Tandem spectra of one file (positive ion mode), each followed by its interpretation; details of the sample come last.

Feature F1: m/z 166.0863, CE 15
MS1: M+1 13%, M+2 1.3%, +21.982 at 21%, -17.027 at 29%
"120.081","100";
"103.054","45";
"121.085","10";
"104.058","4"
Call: Likely Phenylalanine, NC(Cc1ccccc1)C(=O)O or a close isomer (C9H11NO2, [M+H]+). Class: Carboxylic acids and derivatives. (p = 0.73). It comes off at 196 s.
Assigned peaks: m/z 103.054 C8H7+ (loss of CH5NO2); m/z 120.081 C8H10N+ (loss of CH2O2)
Candidates for C9H11NO2 [M+H]+, with the chance of each: Phenylalanine, NC(Cc1ccccc1)C(=O)O: 0.47; none of these: 0.53

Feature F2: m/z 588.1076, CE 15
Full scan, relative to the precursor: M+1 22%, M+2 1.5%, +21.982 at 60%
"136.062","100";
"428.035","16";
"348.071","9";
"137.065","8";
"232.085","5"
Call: Tentatively CCOC1OC(COP(=O)(O)OP(=O)(O)OCC2OC(n3cnc4c(N)ncnc43)C(O)C2O)C(O)C1O or a related isomer (C17H27N5O14P2, [M+H]+). Class: Purine nucleotides. (p = 0.53). It comes off at 196 s.
Assigned peaks: m/z 136.062 C5H6N5+; m/z 232.085 C8H15N3O3P+
Candidates for C17H27N5O14P2 [M+H]+, with the chance of each: CCOC1OC(COP(=O)(O)OP(=O)(O)OCC2OC(n3cnc4c(N)ncnc43)C(O)C2O)C(O)C1O: 0.53; none of these: 0.47

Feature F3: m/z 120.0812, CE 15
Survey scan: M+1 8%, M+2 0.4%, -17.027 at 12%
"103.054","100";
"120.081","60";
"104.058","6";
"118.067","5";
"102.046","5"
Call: Mass differences fit NH3 to 103.054. Low-mass fragments fit 103.054 C8H7+. No formula scored well. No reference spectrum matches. It comes off at 200 s.

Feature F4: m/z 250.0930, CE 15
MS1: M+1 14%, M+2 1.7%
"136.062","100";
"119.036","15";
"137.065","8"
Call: Best ion formula, uncertain: C10H12N5O3+. This ion alone may not settle the call. (p = 0.85). It comes off at 202 s.
Assigned peaks: m/z 119.036 C5H3N4+ (loss of C5H9NO3); m/z 136.062 C5H6N5+ (loss of C5H6O3)

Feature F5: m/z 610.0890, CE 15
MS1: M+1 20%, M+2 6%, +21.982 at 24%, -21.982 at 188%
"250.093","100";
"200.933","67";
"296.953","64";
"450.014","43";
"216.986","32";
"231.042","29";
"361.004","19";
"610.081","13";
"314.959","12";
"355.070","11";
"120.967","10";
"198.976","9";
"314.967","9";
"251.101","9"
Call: Tentatively CCOC1OC(COP(=O)(O)OP(=O)(O)OCC2OC(n3cnc4c(N)ncnc43)C(O)C2O)C(O)C1O or a related isomer (C17H27N5O14P2, [M+Na]+). Class: Purine nucleotides. (p = 0.55). It comes off at 202 s.
Assigned peaks: m/z 198.976 C5H5NaO5P+
Candidates for C17H27N5O14P2 [M+Na]+, with the chance of each: CCOC1OC(COP(=O)(O)OP(=O)(O)OCC2OC(n3cnc4c(N)ncnc43)C(O)C2O)C(O)C1O: 0.55; Nc1ncnc2c1ncn2C1OC(COP(=O)(O)OP(=O)(O)OC2CC(CO)C(O)C(O)C2O)C(O)C1O: 0.09; none of these: 0.36

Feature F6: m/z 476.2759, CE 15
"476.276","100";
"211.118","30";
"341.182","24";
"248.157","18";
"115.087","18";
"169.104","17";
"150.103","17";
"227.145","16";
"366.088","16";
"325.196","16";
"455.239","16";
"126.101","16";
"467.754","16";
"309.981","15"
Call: Reads as multiply charged ion. This ion alone may not settle the call. (p = 0.90) The spectrum may be mixed. It comes off at 206 s.

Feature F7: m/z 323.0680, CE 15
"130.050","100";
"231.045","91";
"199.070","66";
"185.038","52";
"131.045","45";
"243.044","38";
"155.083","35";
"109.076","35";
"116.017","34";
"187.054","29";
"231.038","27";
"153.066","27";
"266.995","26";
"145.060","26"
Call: Low-mass fragments fit 130.050 C5H8NO3+, 109.076 C6H9N2+. No formula scored well. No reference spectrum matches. It comes off at 210 s.

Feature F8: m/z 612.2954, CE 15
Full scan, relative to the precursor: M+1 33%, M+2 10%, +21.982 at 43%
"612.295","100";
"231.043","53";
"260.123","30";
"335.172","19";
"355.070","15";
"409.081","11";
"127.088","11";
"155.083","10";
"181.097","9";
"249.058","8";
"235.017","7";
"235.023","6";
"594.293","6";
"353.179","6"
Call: No formula scored well. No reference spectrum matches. It comes off at 214 s.

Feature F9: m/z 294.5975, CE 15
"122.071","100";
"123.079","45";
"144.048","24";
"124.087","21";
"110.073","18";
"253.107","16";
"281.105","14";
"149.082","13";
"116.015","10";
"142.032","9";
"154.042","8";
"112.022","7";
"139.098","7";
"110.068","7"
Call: No formula scored well. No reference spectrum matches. It comes off at 222 s.

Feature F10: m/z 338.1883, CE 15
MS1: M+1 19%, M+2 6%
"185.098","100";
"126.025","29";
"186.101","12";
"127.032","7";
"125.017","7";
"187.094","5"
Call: Ranked ion formulas (unconfirmed): C17H28N3O2S+ (64% of fragment height). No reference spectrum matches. It comes off at 223 s.

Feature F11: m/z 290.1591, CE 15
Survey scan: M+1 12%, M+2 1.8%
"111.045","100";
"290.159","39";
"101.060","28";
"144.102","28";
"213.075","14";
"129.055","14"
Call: Probably CAR 6:1;O2, C13H23NO6, as [M+H]+. (p = 0.81). It comes off at 230 s.
Assigned peaks: m/z 101.060 C5H9O2+ (loss of C8H15NO4); m/z 111.045 C6H7O2+ (loss of C7H17NO4); m/z 129.055 C6H9O3+ (loss of C7H15NO3); m/z 144.102 C7H14NO2+ (loss of C6H10O4); m/z 290.159 C13H24NO6+ precursor

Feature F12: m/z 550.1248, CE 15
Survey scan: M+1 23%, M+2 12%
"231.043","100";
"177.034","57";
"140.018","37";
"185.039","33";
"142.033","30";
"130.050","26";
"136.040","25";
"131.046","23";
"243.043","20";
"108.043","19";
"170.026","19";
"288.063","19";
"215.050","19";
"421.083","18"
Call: Mass differences fit C5H7NO3 to 421.083. Low-mass fragments fit 130.050 C5H8NO3+. No formula scored well. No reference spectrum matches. It comes off at 233 s.

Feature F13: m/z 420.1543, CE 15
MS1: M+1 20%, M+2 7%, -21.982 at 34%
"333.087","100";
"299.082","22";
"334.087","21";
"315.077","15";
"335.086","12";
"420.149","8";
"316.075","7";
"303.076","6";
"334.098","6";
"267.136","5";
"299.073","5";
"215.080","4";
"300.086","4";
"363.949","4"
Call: Ranked ion formulas (unconfirmed): C18H27N3NaO5S+ (73% of fragment height). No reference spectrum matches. It comes off at 242 s.

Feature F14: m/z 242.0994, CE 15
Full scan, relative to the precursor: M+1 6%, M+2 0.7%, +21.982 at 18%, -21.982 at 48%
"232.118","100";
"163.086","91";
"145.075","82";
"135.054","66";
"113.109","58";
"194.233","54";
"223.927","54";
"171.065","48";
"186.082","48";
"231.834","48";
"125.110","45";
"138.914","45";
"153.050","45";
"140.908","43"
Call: No formula scored well. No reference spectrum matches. It comes off at 246 s.

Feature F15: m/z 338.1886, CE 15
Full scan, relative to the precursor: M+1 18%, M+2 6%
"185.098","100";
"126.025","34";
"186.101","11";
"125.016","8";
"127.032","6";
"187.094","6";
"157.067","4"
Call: Ranked ion formulas (unconfirmed): C17H28N3O2S+ (66% of fragment height). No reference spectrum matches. It comes off at 251 s.

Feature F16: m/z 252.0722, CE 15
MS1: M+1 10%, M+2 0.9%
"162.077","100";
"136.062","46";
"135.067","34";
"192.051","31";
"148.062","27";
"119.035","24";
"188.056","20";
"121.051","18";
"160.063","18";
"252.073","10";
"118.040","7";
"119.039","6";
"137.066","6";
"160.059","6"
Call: Tentatively 2-(9H-purin-6-ylamino)butanedioic acid, O=C(O)CC(Nc1ncnc2[nH]cnc12)C(=O)O or a related isomer (C9H9N5O4, [M+H]+). Class: Carboxylic acids and derivatives. (p = 0.50). It comes off at 260 s.
Assigned peaks: m/z 118.040 C6H4N3+ (loss of C3H6N2O4); m/z 119.035 C5H3N4+ (loss of C4H7NO4); m/z 121.051 C5H5N4+ (loss of C4H5NO4); m/z 135.067 C6H7N4+ (loss of C3H3NO4); m/z 148.062 C6H6N5+ (loss of C3H4O4); m/z 162.077 C7H8N5+ (loss of C2H2O4); m/z 192.051 C7H6N5O2+ (loss of C2H4O2); m/z 252.073 C9H10N5O4+ precursor
Candidates for C9H9N5O4 [M+H]+, with the chance of each: 2-(9H-purin-6-ylamino)butanedioic acid, O=C(O)CC(Nc1ncnc2[nH]cnc12)C(=O)O: 0.32; O=C(O)CC(N=c1ncnc2[nH][nH]cc1-2)C(=O)O (in silico): 0.04; none of these: 0.64

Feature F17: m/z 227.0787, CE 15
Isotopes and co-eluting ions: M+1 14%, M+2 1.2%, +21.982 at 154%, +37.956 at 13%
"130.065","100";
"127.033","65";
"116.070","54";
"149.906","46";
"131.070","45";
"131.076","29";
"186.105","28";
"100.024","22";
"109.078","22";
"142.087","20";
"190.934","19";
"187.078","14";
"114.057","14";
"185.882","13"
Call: Best ion formula, uncertain: C11H12N2NaO2+. This ion alone may not settle the call. Some main peaks are unassigned, so the spectrum may be mixed. It comes off at 265 s.

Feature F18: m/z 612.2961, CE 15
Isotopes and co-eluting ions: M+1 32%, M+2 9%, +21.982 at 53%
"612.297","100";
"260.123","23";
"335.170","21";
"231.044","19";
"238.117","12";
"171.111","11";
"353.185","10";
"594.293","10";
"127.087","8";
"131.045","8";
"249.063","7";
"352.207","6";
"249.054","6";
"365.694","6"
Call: Low-mass fragments fit 127.087 C6H11N2O+. No formula scored well. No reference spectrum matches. It comes off at 269 s.

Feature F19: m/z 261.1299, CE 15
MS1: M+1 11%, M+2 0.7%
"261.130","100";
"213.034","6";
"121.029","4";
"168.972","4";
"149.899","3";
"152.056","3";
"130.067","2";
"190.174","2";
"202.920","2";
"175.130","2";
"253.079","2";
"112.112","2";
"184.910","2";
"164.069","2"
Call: Ion formula C16H21OS+; adduct and structure open. Possibly formed in the source. It comes off at 272 s.

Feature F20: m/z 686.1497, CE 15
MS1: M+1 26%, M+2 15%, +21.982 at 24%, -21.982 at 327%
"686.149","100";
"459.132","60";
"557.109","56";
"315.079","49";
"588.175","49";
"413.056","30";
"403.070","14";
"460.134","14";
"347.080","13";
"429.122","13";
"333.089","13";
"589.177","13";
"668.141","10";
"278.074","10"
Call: Mass differences fit H2O to 668.141, H3PO4 to 588.175, C5H7NO3 to 557.109. No formula scored well. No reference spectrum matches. It comes off at 272 s.

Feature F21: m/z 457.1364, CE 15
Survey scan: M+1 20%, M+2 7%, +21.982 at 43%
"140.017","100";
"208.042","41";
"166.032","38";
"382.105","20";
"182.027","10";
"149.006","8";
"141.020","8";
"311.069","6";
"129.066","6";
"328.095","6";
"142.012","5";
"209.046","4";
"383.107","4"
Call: Tentatively acetaminophen glutathione conjugate, CC(=O)Nc1ccc(O)c(SCC(NC(=O)CCC(N)C(=O)O)C(=O)NCC(=O)O)c1 or a related isomer (C18H24N4O8S, [M+H]+). Class: Carboxylic acids and derivatives. (p = 0.53). It comes off at 275 s.
Assigned peaks: m/z 129.066 C5H9N2O2+; m/z 140.017 C6H6NOS+; m/z 149.006 C8H5OS+; m/z 166.032 C8H8NOS+; m/z 182.027 C8H8NO2S+; m/z 208.042 C10H10NO2S+; m/z 311.069 C13H15N2O5S+ (loss of C5H10N2O3); m/z 328.095 C13H18N3O5S+ (loss of C5H7NO3)
Candidates for C18H24N4O8S [M+H]+, with the chance of each: acetaminophen glutathione conjugate, CC(=O)Nc1ccc(O)c(SCC(NC(=O)CCC(N)C(=O)O)C(=O)NCC(=O)O)c1: 0.43; none of these: 0.57

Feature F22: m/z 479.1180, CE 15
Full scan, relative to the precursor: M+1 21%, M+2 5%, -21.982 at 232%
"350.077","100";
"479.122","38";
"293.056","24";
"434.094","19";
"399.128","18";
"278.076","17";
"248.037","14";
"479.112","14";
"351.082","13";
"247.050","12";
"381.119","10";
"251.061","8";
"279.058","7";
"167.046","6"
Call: Tentatively acetaminophen glutathione conjugate, CC(=O)Nc1ccc(O)c(SCC(NC(=O)CCC(N)C(=O)O)C(=O)NCC(=O)O)c1 or a related isomer (C18H24N4O8S, [M+Na]+). Class: Carboxylic acids and derivatives. This ion alone may not settle the call. (p = 0.67). It comes off at 277 s.
Assigned peaks: m/z 381.119 C14H22N4NaO5S+ (loss of C4H2O3); m/z 399.128 C17H20N4NaO6+ (loss of CH4O2S); m/z 479.122 C18H24N4NaO8S+ precursor

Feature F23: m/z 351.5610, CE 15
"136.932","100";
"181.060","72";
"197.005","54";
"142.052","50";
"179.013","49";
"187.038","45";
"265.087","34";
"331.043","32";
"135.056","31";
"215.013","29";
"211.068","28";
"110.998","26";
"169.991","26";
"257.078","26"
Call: No formula scored well. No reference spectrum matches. The spectrum may be mixed. It comes off at 278 s.

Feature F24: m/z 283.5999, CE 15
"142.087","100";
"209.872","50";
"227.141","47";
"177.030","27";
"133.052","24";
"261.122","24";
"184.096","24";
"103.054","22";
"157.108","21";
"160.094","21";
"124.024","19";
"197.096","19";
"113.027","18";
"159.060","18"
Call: No formula scored well. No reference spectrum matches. It comes off at 279 s.

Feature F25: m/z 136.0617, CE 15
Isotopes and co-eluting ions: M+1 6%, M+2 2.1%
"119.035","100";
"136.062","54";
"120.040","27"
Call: Ion formula C5H6N5+; adduct and structure open. (p = 0.92). It comes off at 283 s.
Assigned peaks: m/z 119.035 C5H3N4+ (loss of NH3); m/z 136.062 C5H6N5+ precursor

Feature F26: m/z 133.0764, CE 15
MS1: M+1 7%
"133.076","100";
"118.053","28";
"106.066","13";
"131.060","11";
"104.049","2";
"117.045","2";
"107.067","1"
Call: Mass differences fit HCN to 106.066. Low-mass fragments fit 131.060 C8H7N2+, 117.045 C7H5N2+. No formula scored well. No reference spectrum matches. It comes off at 289 s.

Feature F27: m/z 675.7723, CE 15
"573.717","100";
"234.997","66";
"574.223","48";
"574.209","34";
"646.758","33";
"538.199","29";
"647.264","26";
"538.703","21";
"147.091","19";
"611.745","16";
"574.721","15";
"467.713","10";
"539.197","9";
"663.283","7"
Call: Reads as multiply charged ion. This ion alone may not settle the call. (p = 0.90) The spectrum may be mixed. It comes off at 290 s.

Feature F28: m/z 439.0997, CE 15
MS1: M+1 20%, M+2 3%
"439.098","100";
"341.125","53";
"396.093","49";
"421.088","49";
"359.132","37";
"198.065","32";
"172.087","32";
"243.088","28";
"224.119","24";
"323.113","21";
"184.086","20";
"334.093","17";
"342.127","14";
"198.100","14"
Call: Mass differences fit H3PO4 to 341.125. Low-mass fragments fit 172.087 C10H10N3+. No formula scored well. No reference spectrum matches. It comes off at 290 s.

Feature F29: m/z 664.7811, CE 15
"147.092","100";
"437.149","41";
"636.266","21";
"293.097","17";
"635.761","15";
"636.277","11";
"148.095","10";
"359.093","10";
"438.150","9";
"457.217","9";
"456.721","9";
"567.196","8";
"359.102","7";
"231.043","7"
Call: Reads as multiply charged ion. This ion alone may not settle the call. (p = 0.90) The spectrum may be mixed. It comes off at 293 s.

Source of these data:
Mass spectrometer: Waters SYNAPT G2-S
